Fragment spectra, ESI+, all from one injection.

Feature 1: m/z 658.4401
strong (>30%): 521.4576 [C31H62NaO4+]
medium (5-30%): 120.9663 164.0082 [C2H8NNaO4P+] 193.1958 [C14H25+] 211.2071 [C14H27O+] 237.2200 254.2480 [C16H32NO+] 280.2579 [C16H35NNaO+] 321.2540 495.4363 497.4309 517.4193 [C31H58NaO4+] 518.4254 [C32H56NO4+] 615.3908 655.9731 656.2615 658.4486 [C33H66NNaO8P+ precursor]
weak (<5%): 111.0786 121.0918 179.1003 219.2133 [C16H27+] 247.2094 259.1562 279.0885 285.2444 [C17H33O3+] 291.1740 311.2674 348.1032 357.3131 368.1014 405.3234 519.4518 [C30H64O4P+] 562.5108 597.5170 600.2724 624.6022
ID: Tentative composition C33H66NNaO8P+. This ion alone may not settle the call. Retention 1193 s.

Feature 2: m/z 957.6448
strong (>30%): 957.6458 [C52H94O13P+ precursor]
medium (5-30%): 299.2584 [C18H35O3+] 300.2605 369.3410 370.3390 594.5526 595.5460 [C41H71O2+] 645.3453
weak (<5%): 117.0905 [C6H13O2+] 145.0540 225.2266 237.1112 [C13H17O4+] 252.1430 255.2344 [C16H31O2+] 291.1343 [C13H24O5P+] 299.2195 [C17H31O4+] 301.2591 496.4359 518.2593 521.4494 539.8874 549.4965 [C32H70O4P+] 550.4813 556.0314 575.5014 578.3329 593.5474 646.3507 659.4420 715.4172 [C37H64O11P+] 716.3967 729.0347 734.4798 735.4557 876.5131 955.7693
ID: Likely the lipid PI 43:4 (C52H93O13P, [M+H]+). Retention 1193 s.

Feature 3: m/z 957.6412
strong (>30%): 957.6467 [C52H94O13P+ precursor]
medium (5-30%): 299.2585 [C18H35O3+] 300.2641 369.3429 370.3365 593.5446 594.5508 595.5554
weak (<5%): 120.9668 [C2H2O4P+] 127.0413 145.0489 [C6H9O4+] 175.1278 220.9187 225.1119 [C12H17O4+] 253.1078 [C13H17O5+] 299.2222 [C17H31O4+] 301.2667 365.1057 371.3401 377.0894 411.0060 435.0940 531.1094 564.2034 617.7490 645.3325 [C32H54O11P+] 712.4872 713.4880 715.4241 833.4144 924.4348 940.9639
ID: A weak lead: PI 43:4, C52H93O13P, [M+H]+. This scan alone may not settle the call. Retention 1197 s.

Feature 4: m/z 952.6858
strong (>30%): 299.2566 [C18H35O3+] 300.2668 [C21H34N+] 369.3345 [C23H45O3+] 593.5530 [C38H73O4+] 949.4103 950.4048
medium (5-30%): 127.1562 163.0528 192.9987 [C5H5O8+] 221.2256 [C16H29+] 229.1184 [C8H22O5P+] 244.0291 284.2523 290.0565 [C14H13NO4P+] 309.1522 344.9851 358.0009 370.3381 407.0373 422.0999 450.3366 459.1721 507.0938 551.0880 594.5711 595.5504 637.0060 645.3358 650.2112 673.5509 [C39H78O6P+] 680.4323 [C30H67NO13P+] 706.4377 734.4824 [C34H73NO13P+] 760.5301 [C37H79NO12P+] 762.4832 949.1249
ID: Tentative composition C50H99NO13P+. Retention 1203 s.

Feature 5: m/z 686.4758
strong (>30%): 549.4892 [C33H66NaO4+]
medium (5-30%): 97.1010 [C7H13+] 120.9657 164.0071 [C2H8NNaO4P+] 211.2022 237.2171 [C14H30NaO+] 239.2386 [C16H31O+] 282.2753 313.2799 521.4563 522.4686 523.4684 543.4338 545.4499 547.4684 [C33H64NaO4+] 548.4651 643.4269 [C33H65NaO8P+ loss of C2H5N] 686.4793 [C35H70NNaO8P+ precursor]
weak (<5%): 95.0860 [C7H11+] 109.1407 135.1153 167.0582 173.1358 223.0602 251.0350 280.2600 325.1257 342.0195 405.2021 433.2251 524.4807 544.4373 641.4122 [C33H63NaO8P+ loss of C2H7N] 644.4355 683.4217 684.4526
ID: A weak lead: PE 30:0, C35H70NO8P, [M+Na]+. Retention 1204 s.

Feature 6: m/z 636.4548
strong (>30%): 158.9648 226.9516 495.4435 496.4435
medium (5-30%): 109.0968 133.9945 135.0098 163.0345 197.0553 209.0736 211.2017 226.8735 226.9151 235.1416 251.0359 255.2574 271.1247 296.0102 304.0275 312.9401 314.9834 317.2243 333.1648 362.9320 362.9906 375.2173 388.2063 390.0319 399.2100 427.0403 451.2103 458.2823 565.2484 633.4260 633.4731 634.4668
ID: Tentative composition C33H67NO8P+. Much of the strong signal is not assigned to this ion. Retention 1211 s.

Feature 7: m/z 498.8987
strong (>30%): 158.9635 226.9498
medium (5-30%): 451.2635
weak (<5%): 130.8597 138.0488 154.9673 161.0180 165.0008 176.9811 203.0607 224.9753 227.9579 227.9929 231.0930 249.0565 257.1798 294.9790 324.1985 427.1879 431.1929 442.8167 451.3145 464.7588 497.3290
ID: Likely inorganic or metal-containing ion. This scan alone may not settle the call. Retention 1214 s.

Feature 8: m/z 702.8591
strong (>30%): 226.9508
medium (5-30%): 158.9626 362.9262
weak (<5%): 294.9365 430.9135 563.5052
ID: Probably not a sample metabolite as such: salt cluster ion, C7H14O21P2Na9+. This scan alone may not settle the call. Retention 1215 s.

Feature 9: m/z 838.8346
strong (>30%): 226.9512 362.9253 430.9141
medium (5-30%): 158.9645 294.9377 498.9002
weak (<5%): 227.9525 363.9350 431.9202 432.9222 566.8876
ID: Probably not a sample metabolite as such: salt cluster ion, C9H8O17F12P2Na7+. Retention 1217 s.

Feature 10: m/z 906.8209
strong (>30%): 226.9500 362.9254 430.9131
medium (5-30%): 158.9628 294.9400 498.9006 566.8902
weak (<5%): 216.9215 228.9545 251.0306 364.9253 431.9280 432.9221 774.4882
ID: Probably not a sample metabolite as such: salt cluster ion, C13H13O26Na14+. Retention 1217 s.

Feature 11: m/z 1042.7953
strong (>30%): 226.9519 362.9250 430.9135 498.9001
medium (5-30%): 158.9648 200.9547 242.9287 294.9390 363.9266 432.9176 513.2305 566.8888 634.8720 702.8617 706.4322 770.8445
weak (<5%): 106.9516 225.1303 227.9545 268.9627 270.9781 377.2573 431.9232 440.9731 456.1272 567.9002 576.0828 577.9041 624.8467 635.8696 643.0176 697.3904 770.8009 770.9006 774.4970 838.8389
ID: Probably not a sample metabolite as such: salt cluster ion, C15H13O28F3Na15+. Retention 1220 s.

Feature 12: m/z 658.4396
strong (>30%): 120.9640 164.0059 495.4409 521.4539 [C31H62NaO4+]
medium (5-30%): 95.0464 [C4H8NaO+] 111.1159 [C8H15+] 121.1032 156.0448 [C10H6NO+] 165.9921 211.2076 [C14H27O+] 237.2225 [C16H29O+] 245.0317 280.2751 285.2502 290.0416 318.2132 [C14H34NNaO3P+] 387.1893 [C17H33NaO6P+] 410.0986 450.8331 496.4448 497.4646 517.4169 518.4156 518.6265 519.4224 522.4524 615.3971 [C31H61NaO8P+ loss of C2H5N] 616.4053 617.3765 658.4392 [C33H66NNaO8P+ precursor]
weak (<5%): 127.1517 232.9801 [C5H7NaO7P+] 276.1552 282.1240 295.2677 407.8976
ID: Likely the lipid PE 28:0 (C33H66NO8P, [M+Na]+). Retention 1229 s.

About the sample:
Study organism: Colostethus panamansis
Instrument: maXis
Extract: ethyl acetate
Medium: R2A broth
Setting: ventral skin
Study: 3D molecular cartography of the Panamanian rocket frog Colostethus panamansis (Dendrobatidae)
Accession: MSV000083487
